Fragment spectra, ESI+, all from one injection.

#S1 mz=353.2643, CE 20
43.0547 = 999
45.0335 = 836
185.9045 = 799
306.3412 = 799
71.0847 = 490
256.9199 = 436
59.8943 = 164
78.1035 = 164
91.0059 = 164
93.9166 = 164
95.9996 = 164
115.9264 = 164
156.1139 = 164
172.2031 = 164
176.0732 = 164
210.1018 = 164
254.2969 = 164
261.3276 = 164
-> Best ion formula, uncertain: C19H38NaO4+. This ion alone may not settle the call. Some main peaks are unassigned, so the spectrum may be mixed. RT = 27.4 min

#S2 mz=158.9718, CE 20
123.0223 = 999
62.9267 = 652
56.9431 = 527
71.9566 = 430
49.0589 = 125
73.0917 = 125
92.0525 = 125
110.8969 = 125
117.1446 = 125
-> Likely inorganic or metal-containing ion. A better scan would help confirm this. Confidence 0.78. RT = 27.4 min

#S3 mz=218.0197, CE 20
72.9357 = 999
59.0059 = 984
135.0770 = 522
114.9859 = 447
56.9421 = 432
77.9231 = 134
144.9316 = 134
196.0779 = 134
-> Likely inorganic or metal-containing ion. A better scan would help confirm this. Confidence 0.78. RT = 27.4 min

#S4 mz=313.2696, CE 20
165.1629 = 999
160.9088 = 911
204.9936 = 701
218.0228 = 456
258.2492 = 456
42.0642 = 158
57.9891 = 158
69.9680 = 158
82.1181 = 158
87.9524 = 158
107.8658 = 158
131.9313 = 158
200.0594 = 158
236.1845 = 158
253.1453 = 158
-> Composition C19H37O3+; not identified further. A better scan would help confirm this. Some main peaks are unassigned, so the spectrum may be mixed. RT = 27.4 min

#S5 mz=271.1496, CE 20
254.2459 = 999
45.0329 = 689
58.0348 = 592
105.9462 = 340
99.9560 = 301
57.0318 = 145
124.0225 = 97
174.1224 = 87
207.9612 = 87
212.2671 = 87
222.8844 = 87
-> Small ions: 57.0318 C3H5O+, 45.0329 C2H5O+. RT = 27.4 min

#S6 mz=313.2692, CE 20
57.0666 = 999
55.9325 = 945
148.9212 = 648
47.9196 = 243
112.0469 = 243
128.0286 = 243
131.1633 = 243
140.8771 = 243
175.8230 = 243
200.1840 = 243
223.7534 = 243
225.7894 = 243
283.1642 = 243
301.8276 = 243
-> Composition C19H37O3+; not identified further. A better scan would help confirm this. Some main peaks are unassigned, so the spectrum may be mixed. RT = 27.4 min

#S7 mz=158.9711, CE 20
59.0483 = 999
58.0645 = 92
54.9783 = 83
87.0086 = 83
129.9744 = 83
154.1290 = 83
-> Likely inorganic or metal-containing ion. A better scan would help confirm this. Confidence 0.78. RT = 27.4 min

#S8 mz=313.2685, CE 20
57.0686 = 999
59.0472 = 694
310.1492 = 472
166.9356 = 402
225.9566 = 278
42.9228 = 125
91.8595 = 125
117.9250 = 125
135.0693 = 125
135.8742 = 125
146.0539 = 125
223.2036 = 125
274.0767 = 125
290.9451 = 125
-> Composition C19H37O3+; not identified further. A better scan would help confirm this. Some main peaks are unassigned, so the spectrum may be mixed. RT = 27.4 min

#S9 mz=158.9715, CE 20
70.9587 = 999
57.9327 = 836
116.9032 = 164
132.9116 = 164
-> Likely inorganic or metal-containing ion. Confidence 0.65. RT = 27.4 min

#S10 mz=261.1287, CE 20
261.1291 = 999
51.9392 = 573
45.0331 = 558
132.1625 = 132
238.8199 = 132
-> Composition C10H22NaO6+; not identified further. This ion alone may not settle the call. RT = 27.4 min

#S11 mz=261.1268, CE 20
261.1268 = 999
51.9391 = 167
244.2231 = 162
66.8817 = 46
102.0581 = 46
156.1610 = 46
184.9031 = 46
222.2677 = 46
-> Best ion formula, uncertain: C10H22NaO6+. This ion alone may not settle the call. RT = 27.4 min

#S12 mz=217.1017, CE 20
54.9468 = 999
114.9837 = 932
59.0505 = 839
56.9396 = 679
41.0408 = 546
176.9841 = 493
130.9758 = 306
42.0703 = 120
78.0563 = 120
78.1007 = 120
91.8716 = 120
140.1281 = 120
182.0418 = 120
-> Likely inorganic or metal-containing ion. A better scan would help confirm this. Confidence 0.78. RT = 27.4 min

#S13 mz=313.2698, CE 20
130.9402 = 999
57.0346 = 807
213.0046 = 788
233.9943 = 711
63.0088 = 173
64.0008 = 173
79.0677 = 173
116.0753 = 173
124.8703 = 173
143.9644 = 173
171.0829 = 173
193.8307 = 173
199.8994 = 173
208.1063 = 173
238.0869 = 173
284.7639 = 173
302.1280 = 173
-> Composition C19H37O3+; not identified further. A better scan would help confirm this. Some main peaks are unassigned, so the spectrum may be mixed. RT = 27.4 min

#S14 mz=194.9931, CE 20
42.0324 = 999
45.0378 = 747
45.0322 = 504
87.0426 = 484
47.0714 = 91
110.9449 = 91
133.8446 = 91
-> Small ions: 87.0426 C4H7O2+, 45.0322 C2H5O+. The spectrum may be mixed. RT = 27.5 min

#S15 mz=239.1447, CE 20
45.0331 = 999 (C2H5O+)
150.8376 = 163
43.0236 = 108
57.0690 = 99 (C4H9+)
144.0398 = 86
67.0000 = 25
90.0607 = 25
108.0797 = 25
109.1346 = 25
116.1431 = 25
164.0035 = 25
226.7587 = 25
-> Likely formula C10H22O6 ([M+H]+, ion C10H23O6+). Class: Organooxygen compounds. A better scan would help confirm this. Confidence 0.90. RT = 27.5 min.
Chance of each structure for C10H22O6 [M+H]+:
pentaethylene glycol, OCCOCCOCCOCCOCCO, p=26%
none of these, p=74%

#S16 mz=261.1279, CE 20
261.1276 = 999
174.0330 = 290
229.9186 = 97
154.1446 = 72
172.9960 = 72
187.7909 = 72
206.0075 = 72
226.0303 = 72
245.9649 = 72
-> Composition C10H22NaO6+; not identified further. This ion alone may not settle the call. RT = 27.5 min

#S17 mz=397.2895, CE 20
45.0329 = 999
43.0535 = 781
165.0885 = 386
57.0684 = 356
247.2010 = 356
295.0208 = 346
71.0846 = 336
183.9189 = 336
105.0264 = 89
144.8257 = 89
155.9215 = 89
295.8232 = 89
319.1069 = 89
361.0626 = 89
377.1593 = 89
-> Small ions: 71.0846 C5H11+, 57.0684 C4H9+, 45.0329 C2H5O+, 43.0535 C3H7+. RT = 27.5 min

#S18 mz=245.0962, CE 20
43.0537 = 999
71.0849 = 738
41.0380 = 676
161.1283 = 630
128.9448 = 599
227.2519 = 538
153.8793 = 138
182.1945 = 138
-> Small ions: 71.0849 C5H11+, 43.0537 C3H7+, 41.0380 C3H5+. Tentative formulas, best first: C18H13O+ 0.09. The spectrum may be mixed. RT = 27.5 min

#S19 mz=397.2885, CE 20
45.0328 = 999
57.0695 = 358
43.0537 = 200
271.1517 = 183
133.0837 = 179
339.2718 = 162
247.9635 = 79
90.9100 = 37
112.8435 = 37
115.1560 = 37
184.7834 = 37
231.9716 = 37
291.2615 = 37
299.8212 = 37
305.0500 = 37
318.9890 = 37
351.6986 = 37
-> Small ions: 57.0695 C4H9+, 45.0328 C2H5O+, 43.0537 C3H7+. Tentative formulas, best first: C23H41O5+ 0.09. RT = 27.5 min

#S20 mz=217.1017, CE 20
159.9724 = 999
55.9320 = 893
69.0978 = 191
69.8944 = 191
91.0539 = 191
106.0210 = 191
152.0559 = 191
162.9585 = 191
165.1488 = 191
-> Likely inorganic or metal-containing ion. A better scan would help confirm this. Confidence 0.78. RT = 27.5 min

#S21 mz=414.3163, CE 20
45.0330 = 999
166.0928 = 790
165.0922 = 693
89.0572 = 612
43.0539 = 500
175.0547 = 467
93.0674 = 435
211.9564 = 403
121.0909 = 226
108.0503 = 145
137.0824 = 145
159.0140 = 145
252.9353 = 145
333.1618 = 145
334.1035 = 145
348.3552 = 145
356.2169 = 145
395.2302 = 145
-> Small ions: 45.0330 C2H5O+, 43.0539 C3H7+. RT = 27.5 min

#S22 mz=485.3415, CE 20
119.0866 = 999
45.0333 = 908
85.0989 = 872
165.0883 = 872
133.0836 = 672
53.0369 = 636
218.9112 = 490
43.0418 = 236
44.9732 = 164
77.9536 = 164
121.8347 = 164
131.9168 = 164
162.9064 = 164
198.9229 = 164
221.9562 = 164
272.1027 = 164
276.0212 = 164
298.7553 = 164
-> Small ions: 85.0989 C6H13+, 45.0333 C2H5O+. Tentative formulas, best first: C27H49O7+ 0.16. RT = 27.5 min

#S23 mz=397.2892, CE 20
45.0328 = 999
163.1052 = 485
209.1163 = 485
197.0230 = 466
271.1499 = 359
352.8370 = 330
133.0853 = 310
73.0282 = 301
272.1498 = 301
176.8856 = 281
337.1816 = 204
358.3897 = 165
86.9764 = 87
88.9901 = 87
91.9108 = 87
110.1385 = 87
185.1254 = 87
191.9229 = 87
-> Small ions: 163.1052 C6H15N2O3+, 73.0282 C3H5O2+, 45.0328 C2H5O+. RT = 27.5 min

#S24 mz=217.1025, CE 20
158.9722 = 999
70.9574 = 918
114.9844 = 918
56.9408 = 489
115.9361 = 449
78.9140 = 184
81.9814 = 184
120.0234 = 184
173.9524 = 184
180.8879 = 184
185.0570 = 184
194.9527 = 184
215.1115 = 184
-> Likely inorganic or metal-containing ion. Confidence 0.80. RT = 27.5 min

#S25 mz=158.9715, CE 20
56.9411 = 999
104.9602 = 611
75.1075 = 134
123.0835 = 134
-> Likely inorganic or metal-containing ion. Confidence 0.65. RT = 27.5 min

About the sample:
Organism: Homo sapiens
Acquired on: Bruker TIMS tof MS
Study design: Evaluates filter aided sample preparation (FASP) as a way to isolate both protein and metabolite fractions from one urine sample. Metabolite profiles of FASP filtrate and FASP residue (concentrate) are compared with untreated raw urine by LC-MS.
This injection: extract: FASP filtrate; material: urine; factor: Metabolite peak Area; sample source: Urine; chromatography: Reversed phase; Bruker Intensity Solo 1.8 C18-2 (2.1 × 100 mm 1.8 μm 90 Å)
Title: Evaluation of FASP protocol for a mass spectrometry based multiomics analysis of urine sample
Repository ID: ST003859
